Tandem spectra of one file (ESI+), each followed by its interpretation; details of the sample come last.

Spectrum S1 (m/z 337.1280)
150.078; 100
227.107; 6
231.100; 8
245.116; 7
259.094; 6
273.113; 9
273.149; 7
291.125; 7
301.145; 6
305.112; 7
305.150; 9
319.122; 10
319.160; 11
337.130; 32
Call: Ion formula C17H21O7+; adduct and structure open. A better scan would help confirm this. Some main peaks are unassigned, so the spectrum may be mixed. RT = 4.4 min

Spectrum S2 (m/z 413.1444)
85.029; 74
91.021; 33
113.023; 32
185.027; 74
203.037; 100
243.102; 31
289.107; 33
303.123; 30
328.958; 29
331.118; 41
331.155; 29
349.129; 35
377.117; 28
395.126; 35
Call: C19H25O10+; most likely C19H24O10 as [M+H]+. No structure assigned. (p = 0.92). RT = 4.6 min.
Assigned peaks: 349.129 = C18H21O7+; 331.118 = C18H19O6+; 303.123 = C17H19O5+; 289.107 = C16H17O5+; 243.102 = C15H15O3+; 113.023 = C5H5O3+; 85.029 = C4H5O2+

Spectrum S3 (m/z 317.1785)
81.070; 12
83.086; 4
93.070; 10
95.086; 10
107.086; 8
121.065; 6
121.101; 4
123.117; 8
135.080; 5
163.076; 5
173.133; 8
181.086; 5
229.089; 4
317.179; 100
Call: Ranked ion formulas (unconfirmed): C16H29O4S+ (100% of fragment height). The first would be C16H28O4S as [M+H]+. If C16H29O4S+: assigned ions: 229.089 C11H17O3S+, 181.086 C10H13O3+, 173.133 C13H17+, 163.076 C10H11O2+, 135.080 C9H11O+, 123.117 C9H15+, 121.101 C9H13+, 121.065 C8H9O+, 107.086 C8H11+, 95.086 C7H11+, 93.070 C7H9+, 83.086 C6H11+, 81.070 C6H9+. RT = 4.5 min

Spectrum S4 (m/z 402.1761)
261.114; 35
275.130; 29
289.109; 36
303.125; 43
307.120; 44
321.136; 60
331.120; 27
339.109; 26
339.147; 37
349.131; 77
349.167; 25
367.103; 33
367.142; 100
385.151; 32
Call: Ion formula C18H28NO9+; adduct and structure open. A better scan would help confirm this. RT = 4.5 min

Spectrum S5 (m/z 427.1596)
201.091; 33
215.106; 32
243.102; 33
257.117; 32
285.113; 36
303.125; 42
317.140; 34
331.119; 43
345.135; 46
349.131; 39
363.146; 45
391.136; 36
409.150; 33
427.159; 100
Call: C20H27O10+; most likely C20H26O10 as [M+H]+. No structure assigned. (p = 0.96). RT = 4.6 min.
Assigned peaks: 427.159 = precursor; 409.150 = C20H25O9+; 285.113 = C17H17O4+; 257.117 = C16H17O3+; 243.102 = C15H15O3+; 215.106 = C14H15O2+; 201.091 = C13H13O2+

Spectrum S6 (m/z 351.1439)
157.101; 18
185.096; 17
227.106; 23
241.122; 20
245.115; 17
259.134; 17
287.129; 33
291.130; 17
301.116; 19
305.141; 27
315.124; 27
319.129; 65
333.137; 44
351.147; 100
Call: Mass differences fit 2 H2O to 315.124, CH2O2 + H2O to 287.129. By mass alone: 157.101 C12H13+. RT = 4.5 min

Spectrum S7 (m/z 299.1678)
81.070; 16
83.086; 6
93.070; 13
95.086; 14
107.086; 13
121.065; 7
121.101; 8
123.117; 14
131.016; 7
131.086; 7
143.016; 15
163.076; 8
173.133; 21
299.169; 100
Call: Best ion formula, uncertain: C16H27O3S+. (p = 0.75). RT = 4.6 min.
Assigned peaks: 299.169 = precursor; 173.133 = C13H17+; 163.076 = C10H11O2+; 143.016 = C6H7O2S+; 131.086 = C10H11+; 131.016 = C5H7O2S+; 123.117 = C9H15+; 121.101 = C9H13+; 121.065 = C8H9O+; 107.086 = C8H11+; 95.086 = C7H11+; 93.070 = C7H9+; 83.086 = C6H11+; 81.070 = C6H9+

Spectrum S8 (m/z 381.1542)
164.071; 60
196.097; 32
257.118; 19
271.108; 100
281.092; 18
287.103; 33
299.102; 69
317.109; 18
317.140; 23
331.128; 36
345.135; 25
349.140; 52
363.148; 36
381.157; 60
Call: C19H25O8+; most likely C19H24O8 as [M+H]+. No structure assigned. RT = 4.5 min

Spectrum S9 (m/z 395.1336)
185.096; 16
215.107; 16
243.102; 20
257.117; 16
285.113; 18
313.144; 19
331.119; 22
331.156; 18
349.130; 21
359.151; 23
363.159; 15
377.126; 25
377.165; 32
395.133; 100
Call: C19H23O9+; most likely C19H22O9 as [M+H]+. No structure assigned. (p = 0.90). RT = 4.5 min.
Assigned peaks: 395.133 = precursor; 331.119 = C18H19O6+; 285.113 = C17H17O4+; 257.117 = C16H17O3+; 243.102 = C15H15O3+; 215.107 = C14H15O2+; 185.096 = C13H13O+

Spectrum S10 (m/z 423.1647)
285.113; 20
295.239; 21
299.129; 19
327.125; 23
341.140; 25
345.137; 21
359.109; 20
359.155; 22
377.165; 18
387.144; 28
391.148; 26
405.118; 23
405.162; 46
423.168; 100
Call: C21H27O9+; most likely C21H26O9 as [M+H]+. No structure assigned. A better scan would help confirm this. (p = 0.84). RT = 4.4 min.
Assigned peaks: 423.168 = precursor; 387.144 = C21H23O7+; 299.129 = C18H19O4+; 285.113 = C17H17O4+

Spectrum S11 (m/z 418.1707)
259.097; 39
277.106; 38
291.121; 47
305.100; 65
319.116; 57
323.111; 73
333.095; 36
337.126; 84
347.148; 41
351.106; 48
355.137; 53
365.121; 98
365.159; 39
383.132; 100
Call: Ion formula C18H28NO10+; adduct and structure open. A better scan would help confirm this. RT = 4.6 min

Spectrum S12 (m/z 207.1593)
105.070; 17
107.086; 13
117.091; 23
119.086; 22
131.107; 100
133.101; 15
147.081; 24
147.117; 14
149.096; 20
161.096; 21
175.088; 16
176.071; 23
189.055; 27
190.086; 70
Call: C10H23O4+; most likely C10H22O4 as [M+H]+. No structure assigned. RT = 4.5 min

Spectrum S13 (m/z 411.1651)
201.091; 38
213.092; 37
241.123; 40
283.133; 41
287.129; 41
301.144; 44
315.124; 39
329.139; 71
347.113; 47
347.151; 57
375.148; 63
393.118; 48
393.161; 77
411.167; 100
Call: Ion formula C20H27O9+; adduct and structure open. Likely class: Prenol lipids. (p = 1.00). RT = 4.4 min.
Assigned peaks: 411.167 = precursor; 347.113 = C18H19O7+; 329.139 = C19H21O5+; 315.124 = C18H19O5+; 301.144 = C18H21O4+; 287.129 = C17H19O4+; 283.133 = C18H19O3+; 241.123 = C16H17O2+; 213.092 = C14H13O2+; 201.091 = C13H13O2+

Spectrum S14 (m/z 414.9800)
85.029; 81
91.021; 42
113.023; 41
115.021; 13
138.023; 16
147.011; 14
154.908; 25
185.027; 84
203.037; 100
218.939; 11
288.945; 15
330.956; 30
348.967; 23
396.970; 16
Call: Mass differences fit H2O to 396.970. By mass alone: 113.023 C5H5O3+, 85.029 C4H5O2+. RT = 4.6 min

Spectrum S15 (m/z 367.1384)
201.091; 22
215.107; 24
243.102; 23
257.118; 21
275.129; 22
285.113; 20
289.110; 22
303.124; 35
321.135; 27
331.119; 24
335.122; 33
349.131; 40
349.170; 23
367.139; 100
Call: C18H23O8+; most likely C18H22O8 as [M+H]+. No structure assigned. (p = 0.94). RT = 4.6 min.
Assigned peaks: 367.139 = precursor; 331.119 = C18H19O6+; 285.113 = C17H17O4+; 275.129 = C16H19O4+; 257.118 = C16H17O3+; 243.102 = C15H15O3+; 215.107 = C14H15O2+; 201.091 = C13H13O2+

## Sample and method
Source given for the study: environmental samples
Mass spectrometer: Q Exactive
Material: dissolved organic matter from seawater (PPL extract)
Extract: solid phase extraction (PPL), methanol
Method: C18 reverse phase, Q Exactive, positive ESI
Study: Lab ETNP 2017 and 2018
Accession: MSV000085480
